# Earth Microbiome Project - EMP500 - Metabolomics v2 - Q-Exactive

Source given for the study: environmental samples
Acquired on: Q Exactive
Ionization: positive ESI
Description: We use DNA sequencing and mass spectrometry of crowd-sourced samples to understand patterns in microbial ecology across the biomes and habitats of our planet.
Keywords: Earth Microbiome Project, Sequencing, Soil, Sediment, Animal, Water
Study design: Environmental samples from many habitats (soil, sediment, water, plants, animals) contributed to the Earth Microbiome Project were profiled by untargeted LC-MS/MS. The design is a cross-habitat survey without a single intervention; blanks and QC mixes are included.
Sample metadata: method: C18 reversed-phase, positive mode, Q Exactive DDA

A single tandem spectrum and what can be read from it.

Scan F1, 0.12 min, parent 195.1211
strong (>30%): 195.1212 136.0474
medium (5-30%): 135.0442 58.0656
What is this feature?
Best ion formula, uncertain: C11H16NO2+. The selected precursor is its M+1 isotope peak.
